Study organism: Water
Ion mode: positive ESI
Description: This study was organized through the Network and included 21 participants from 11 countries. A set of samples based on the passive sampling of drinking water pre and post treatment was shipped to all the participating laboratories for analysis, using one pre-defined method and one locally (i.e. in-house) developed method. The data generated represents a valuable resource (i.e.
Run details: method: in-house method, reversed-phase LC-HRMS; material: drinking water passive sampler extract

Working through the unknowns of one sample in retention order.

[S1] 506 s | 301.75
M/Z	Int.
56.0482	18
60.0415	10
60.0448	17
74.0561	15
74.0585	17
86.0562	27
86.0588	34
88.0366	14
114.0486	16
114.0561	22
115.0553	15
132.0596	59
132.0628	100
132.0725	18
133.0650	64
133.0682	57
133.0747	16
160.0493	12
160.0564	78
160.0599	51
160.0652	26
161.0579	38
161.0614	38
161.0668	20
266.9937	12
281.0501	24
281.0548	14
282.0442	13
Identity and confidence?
Low-mass fragments fit 60.0448 C2H6NO+. No formula scored well. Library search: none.

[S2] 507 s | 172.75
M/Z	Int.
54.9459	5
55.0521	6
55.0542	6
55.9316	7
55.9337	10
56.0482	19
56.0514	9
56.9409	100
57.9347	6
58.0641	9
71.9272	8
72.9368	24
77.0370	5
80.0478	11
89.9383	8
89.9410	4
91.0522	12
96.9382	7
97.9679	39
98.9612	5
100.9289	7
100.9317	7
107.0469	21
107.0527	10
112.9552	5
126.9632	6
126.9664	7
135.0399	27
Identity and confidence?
Reads as inorganic or metal-containing ion. (p = 0.80)

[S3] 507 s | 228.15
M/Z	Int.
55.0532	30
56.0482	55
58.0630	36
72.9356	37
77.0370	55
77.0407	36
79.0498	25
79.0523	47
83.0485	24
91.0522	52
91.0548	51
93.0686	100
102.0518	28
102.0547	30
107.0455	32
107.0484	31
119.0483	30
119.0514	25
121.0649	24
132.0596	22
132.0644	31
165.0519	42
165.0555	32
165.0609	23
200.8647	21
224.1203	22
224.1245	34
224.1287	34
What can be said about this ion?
No formula scored well. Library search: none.

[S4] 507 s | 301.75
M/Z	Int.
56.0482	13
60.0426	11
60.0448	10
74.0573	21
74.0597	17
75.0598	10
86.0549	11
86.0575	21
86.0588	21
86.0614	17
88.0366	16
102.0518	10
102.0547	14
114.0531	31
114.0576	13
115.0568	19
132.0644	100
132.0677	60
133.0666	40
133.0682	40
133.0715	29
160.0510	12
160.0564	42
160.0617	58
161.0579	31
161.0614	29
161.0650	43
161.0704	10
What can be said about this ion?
Low-mass fragments fit 74.0597 C3H8NO+, 60.0448 C2H6NO+. No formula scored well. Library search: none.

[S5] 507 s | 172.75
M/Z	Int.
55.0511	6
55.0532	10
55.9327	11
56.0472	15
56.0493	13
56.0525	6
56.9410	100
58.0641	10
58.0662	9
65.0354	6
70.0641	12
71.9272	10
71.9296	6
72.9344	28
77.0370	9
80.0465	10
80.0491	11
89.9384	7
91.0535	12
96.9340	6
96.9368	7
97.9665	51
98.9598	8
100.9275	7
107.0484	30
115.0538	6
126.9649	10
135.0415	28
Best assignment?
Reads as inorganic or metal-containing ion. (p = 0.80)

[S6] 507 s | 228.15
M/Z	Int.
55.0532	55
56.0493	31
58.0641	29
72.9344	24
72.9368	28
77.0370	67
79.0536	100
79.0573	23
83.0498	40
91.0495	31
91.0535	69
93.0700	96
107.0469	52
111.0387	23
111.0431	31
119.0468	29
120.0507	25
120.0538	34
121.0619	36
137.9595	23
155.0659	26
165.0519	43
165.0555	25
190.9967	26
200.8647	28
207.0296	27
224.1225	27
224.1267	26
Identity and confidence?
Low-mass fragments fit 93.0700 C7H9+, 56.0493 C3H6N+. No formula scored well. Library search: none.

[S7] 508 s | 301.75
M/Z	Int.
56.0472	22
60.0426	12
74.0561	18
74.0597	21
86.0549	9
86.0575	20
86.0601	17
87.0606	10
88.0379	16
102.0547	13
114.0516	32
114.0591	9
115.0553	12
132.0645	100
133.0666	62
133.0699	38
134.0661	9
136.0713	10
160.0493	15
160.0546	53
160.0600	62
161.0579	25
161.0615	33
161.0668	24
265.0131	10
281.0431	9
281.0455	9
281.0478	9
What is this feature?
Low-mass fragments fit 86.0601 C4H8NO+, 74.0597 C3H8NO+. No formula scored well. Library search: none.

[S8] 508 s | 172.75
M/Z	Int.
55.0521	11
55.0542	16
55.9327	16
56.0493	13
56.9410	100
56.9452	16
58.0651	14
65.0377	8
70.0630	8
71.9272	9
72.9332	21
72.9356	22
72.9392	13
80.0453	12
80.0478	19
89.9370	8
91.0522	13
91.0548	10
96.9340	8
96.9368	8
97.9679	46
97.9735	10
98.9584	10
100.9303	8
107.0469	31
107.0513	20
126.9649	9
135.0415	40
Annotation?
Reads as inorganic or metal-containing ion. This scan alone may not settle the call. (p = 0.78)

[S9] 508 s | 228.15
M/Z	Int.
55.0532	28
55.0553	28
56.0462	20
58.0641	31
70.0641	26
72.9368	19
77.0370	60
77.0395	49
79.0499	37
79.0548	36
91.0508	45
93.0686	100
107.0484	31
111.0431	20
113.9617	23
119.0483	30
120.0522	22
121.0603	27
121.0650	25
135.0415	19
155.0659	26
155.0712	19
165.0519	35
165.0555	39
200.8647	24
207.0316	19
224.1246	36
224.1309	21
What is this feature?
No formula scored well. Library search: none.

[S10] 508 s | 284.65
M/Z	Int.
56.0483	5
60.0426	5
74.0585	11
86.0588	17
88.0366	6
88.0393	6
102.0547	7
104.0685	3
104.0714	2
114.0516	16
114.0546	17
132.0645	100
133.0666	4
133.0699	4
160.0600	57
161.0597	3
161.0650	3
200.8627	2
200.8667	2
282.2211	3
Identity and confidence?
No formula scored well. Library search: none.

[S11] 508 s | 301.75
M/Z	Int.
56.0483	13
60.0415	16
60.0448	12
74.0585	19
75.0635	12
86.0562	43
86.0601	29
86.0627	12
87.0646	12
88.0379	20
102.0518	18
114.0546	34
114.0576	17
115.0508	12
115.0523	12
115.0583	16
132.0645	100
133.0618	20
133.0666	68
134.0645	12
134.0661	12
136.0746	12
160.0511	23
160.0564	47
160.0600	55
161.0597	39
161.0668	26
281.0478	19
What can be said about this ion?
Low-mass fragments fit 86.0601 C4H8NO+, 60.0448 C2H6NO+. No formula scored well. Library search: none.

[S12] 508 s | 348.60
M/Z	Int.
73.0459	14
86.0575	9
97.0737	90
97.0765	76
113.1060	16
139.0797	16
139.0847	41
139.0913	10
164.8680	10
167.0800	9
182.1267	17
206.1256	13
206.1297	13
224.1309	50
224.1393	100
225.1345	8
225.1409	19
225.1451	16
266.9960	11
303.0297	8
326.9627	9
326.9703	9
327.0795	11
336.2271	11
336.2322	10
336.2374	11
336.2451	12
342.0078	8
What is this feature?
Low-mass fragments fit 97.0765 C5H9N2+. No formula scored well. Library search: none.

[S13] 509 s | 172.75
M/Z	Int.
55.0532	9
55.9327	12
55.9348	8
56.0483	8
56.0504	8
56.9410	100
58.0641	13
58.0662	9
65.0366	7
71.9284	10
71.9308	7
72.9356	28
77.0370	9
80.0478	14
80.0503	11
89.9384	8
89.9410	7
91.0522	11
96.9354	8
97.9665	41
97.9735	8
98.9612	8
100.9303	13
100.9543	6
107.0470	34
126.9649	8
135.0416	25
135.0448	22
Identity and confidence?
Reads as inorganic or metal-containing ion. (p = 0.80)

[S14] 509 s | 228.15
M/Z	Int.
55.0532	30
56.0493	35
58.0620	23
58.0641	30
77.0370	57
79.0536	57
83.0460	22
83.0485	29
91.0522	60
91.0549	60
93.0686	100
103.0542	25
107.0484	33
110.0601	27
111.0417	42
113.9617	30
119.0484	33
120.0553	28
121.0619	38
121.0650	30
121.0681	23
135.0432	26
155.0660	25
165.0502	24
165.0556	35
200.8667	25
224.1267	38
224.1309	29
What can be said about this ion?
Low-mass fragments fit 120.0553 C6H6N3+, 103.0542 C8H7+, 56.0493 C3H6N+. No formula scored well. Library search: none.

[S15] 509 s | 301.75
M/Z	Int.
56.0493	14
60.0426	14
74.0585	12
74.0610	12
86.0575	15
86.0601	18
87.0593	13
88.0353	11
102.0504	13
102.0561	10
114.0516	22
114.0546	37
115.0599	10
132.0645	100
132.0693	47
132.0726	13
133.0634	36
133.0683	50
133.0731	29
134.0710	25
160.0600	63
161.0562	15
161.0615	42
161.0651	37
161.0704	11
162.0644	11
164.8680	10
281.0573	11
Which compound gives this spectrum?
Low-mass fragments fit 86.0601 C4H8NO+, 56.0493 C3H6N+. No formula scored well. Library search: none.

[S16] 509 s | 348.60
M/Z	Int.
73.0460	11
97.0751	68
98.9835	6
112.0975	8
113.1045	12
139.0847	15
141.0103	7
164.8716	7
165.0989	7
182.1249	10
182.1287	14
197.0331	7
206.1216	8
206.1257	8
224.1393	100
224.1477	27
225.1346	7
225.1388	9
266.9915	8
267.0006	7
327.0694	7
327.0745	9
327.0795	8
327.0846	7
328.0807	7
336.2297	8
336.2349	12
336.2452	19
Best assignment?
No formula scored well. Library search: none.

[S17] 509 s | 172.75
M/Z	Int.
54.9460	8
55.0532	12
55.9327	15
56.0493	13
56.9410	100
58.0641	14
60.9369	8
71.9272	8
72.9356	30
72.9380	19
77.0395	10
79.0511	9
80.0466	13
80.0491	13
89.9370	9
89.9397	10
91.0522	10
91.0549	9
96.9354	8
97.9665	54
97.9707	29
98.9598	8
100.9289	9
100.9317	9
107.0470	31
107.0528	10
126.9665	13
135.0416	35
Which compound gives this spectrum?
Reads as inorganic or metal-containing ion. (p = 0.80)

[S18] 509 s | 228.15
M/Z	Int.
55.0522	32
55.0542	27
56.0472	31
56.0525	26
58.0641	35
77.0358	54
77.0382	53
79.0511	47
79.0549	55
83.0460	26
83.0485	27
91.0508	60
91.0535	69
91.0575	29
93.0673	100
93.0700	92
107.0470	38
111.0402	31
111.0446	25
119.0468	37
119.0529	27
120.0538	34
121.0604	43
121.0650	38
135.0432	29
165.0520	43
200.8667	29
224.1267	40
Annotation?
Low-mass fragments fit 93.0700 C7H9+, 77.0382 C6H5+, 55.0542 C4H7+. No formula scored well. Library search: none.

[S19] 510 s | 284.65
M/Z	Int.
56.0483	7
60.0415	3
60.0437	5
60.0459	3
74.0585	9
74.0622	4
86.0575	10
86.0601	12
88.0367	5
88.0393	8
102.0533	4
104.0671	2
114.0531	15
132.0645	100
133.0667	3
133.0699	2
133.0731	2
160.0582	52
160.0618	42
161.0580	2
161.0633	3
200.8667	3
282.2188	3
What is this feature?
No formula scored well. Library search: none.
